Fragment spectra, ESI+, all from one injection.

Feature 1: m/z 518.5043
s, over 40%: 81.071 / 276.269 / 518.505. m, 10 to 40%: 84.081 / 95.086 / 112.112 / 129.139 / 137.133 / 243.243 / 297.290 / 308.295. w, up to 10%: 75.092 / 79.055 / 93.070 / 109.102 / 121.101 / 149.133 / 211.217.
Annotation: Ranked ion formulas (unconfirmed): C33H64N3O+, score 0.22. By mass alone: 149.133 C11H17+, 137.133 C10H17+, 129.139 C7H17N2+, 112.112 C7H14N+, 109.102 C8H13+, 95.086 C7H11+, 93.070 C7H9+, 84.081 C5H10N+, 81.071 C6H9+, 79.055 C6H7+, 75.092 C3H11N2+. Retention 7.5 min.

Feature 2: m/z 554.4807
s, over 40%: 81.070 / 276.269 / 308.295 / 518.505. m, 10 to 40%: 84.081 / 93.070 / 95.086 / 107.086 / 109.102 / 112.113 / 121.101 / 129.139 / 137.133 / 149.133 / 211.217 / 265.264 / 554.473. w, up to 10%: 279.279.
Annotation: Neutral losses: HCl to 518.505. By mass alone: 149.133 C11H17+, 137.133 C10H17+, 129.139 C7H17N2+, 112.113 C7H14N+, 109.102 C8H13+, 107.086 C8H11+, 95.086 C7H11+, 93.070 C7H9+, 84.081 C5H10N+, 81.070 C6H9+. Retention 7.5 min.

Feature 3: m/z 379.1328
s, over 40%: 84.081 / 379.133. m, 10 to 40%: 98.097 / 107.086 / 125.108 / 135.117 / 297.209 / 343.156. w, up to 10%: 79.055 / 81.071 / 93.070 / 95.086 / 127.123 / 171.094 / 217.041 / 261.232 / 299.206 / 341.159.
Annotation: Neutral losses: HCl to 343.156. By mass alone: 135.117 C10H15+, 127.123 C7H15N2+, 125.108 C7H13N2+, 107.086 C8H11+, 98.097 C6H12N+, 93.070 C7H9+, 84.081 C5H10N+, 81.071 C6H9+. Retention 7.5 min.

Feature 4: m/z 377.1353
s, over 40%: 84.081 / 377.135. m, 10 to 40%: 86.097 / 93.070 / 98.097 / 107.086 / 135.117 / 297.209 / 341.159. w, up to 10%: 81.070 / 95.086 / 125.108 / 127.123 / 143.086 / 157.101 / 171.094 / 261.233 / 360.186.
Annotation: Neutral losses: HCl to 341.159. By mass alone: 143.086 C11H11+, 135.117 C10H15+, 127.123 C7H15N2+, 125.108 C7H13N2+, 107.086 C8H11+, 98.097 C6H12N+, 93.070 C7H9+, 86.097 C5H12N+, 84.081 C5H10N+, 81.070 C6H9+. Retention 7.5 min.

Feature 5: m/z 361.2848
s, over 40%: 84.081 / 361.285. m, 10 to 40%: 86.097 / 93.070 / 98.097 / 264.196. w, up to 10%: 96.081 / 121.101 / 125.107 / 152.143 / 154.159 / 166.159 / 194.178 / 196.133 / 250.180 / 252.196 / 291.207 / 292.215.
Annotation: Ion formula probably C22H37N2O2+. Another ion of the same compound would help confirm this. Retention 7.5 min.
Peak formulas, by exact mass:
361.285: precursor
291.207: C17H27N2O2+ loss of C5H10
264.196: C16H26NO2+ loss of C6H11N
252.196: C15H26NO2+ loss of C7H11N
250.180: C15H24NO2+ loss of C7H13N
196.133: C11H18NO2+ loss of C11H19N
166.159: C11H20N+ loss of C11H17NO2
154.159: C10H20N+
152.143: C10H18N+
125.107: C7H13N2+
98.097: C6H12N+
96.081: C6H10N+
93.070: C7H9+
86.097: C5H12N+
84.081: C5H10N+

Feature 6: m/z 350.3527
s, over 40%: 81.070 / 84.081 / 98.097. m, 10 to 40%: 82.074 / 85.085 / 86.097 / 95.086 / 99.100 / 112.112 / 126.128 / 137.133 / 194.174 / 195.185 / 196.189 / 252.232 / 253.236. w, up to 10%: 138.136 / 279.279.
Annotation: [M+H]+ of C22H43N3; a weak lead is CC(C)=CCCC(C)=CCCC(C)=CCNCCCNCCCCN or something close to it. This scan alone may not settle the call. Retention 7.5 min.
Peak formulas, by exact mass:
137.133: C10H17+
126.128: C8H16N+
112.112: C7H14N+
98.097: C6H12N+
95.086: C7H11+
86.097: C5H12N+
84.081: C5H10N+
81.070: C6H9+

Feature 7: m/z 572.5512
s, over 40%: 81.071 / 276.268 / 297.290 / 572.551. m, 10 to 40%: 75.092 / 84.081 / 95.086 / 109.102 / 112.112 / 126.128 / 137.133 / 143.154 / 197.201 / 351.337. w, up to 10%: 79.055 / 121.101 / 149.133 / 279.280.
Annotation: By mass alone: 149.133 C11H17+, 143.154 C8H19N2+, 137.133 C10H17+, 126.128 C8H16N+, 112.112 C7H14N+, 109.102 C8H13+, 95.086 C7H11+, 84.081 C5H10N+, 81.071 C6H9+, 79.055 C6H7+, 75.092 C3H11N2+. Retention 7.5 min.

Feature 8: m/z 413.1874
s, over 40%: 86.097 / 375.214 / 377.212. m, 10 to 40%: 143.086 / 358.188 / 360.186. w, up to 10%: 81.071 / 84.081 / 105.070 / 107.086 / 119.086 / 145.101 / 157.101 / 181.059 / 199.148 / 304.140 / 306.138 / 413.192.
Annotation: Neutral losses: HCl to 377.212. By mass alone: 157.101 C12H13+, 143.086 C11H11+, 86.097 C5H12N+, 84.081 C5H10N+. Retention 7.6 min.

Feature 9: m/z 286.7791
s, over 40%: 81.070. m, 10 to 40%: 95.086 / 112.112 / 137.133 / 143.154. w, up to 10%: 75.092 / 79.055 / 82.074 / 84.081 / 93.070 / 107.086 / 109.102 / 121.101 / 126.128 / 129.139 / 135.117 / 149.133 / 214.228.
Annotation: By mass alone: 81.070 C6H9+, 79.055 C6H7+, 75.092 C3H11N2+. Retention 7.6 min.

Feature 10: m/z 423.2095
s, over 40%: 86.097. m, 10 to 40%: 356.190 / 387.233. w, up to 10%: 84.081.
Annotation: Ranked ion formulas (unconfirmed): C25H31N2O2S+, score 0.34. By mass alone: 86.097 C5H12N+. Retention 7.6 min.

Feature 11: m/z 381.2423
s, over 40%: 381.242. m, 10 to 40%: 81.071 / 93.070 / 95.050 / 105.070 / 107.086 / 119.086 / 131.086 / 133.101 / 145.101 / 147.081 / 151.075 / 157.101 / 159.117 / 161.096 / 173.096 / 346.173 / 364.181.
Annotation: By mass alone: 161.096 C11H13O+, 159.117 C12H15+, 147.081 C10H11O+, 131.086 C10H11+, 119.086 C9H11+, 107.086 C8H11+, 105.070 C8H9+, 95.050 C6H7O+, 93.070 C7H9+, 81.071 C6H9+. Retention 7.6 min.

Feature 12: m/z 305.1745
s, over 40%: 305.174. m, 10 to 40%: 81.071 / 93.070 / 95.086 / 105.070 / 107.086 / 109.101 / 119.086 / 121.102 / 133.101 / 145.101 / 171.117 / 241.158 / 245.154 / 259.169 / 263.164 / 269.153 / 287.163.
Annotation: Neutral losses: C2H2O to 263.164, CH2O2 to 259.169, C2H4O2 to 245.154, CH2O2 + H2O to 241.158. By mass alone: 171.117 C13H15+, 119.086 C9H11+, 109.101 C8H13+, 107.086 C8H11+, 105.070 C8H9+, 95.086 C7H11+, 93.070 C7H9+, 81.071 C6H9+. Retention 7.6 min.

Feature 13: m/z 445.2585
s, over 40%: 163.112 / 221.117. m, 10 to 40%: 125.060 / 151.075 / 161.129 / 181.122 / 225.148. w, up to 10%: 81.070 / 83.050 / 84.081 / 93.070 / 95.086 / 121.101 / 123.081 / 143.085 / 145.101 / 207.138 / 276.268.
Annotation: Ion formula probably C26H37O6+. Retention 7.6 min.
Peak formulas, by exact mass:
225.148: C13H21O3+
221.117: C13H17O3+
207.138: C13H19O2+
181.122: C11H17O2+
163.112: C11H15O+
151.075: C9H11O2+
143.085: C11H11+
125.060: C7H9O2+
123.081: C8H11O+
95.086: C7H11+
93.070: C7H9+
83.050: C5H7O+
81.070: C6H9+

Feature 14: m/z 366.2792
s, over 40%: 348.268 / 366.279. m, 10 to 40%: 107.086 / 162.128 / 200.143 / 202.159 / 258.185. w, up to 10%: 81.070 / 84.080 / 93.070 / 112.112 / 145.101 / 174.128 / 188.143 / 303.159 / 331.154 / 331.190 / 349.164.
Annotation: Ion formula probably C25H36NO+. Retention 7.7 min.
Peak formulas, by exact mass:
366.279: precursor
258.185: C17H24NO+ loss of C8H12
202.159: C14H20N+ loss of C11H16O
200.143: C14H18N+ loss of C11H18O
188.143: C13H18N+ loss of C12H18O
174.128: C12H16N+ loss of C13H20O
162.128: C11H16N+
112.112: C7H14N+
107.086: C8H11+
93.070: C7H9+
84.080: C5H10N+
81.070: C6H9+

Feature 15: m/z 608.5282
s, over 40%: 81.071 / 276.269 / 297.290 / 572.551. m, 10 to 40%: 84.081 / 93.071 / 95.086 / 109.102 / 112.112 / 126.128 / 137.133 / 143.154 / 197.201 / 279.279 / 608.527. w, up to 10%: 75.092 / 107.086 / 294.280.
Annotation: By mass alone: 143.154 C8H19N2+, 137.133 C10H17+, 126.128 C8H16N+, 112.112 C7H14N+, 109.102 C8H13+, 107.086 C8H11+, 95.086 C7H11+, 93.071 C7H9+, 84.081 C5H10N+, 81.071 C6H9+, 75.092 C3H11N2+. Retention 7.7 min.

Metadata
Source given for the study: environmental samples
Acquired on: Q Exactive
Preparation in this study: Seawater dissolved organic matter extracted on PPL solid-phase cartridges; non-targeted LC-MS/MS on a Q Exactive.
Extract: PPL solid-phase extraction
Material: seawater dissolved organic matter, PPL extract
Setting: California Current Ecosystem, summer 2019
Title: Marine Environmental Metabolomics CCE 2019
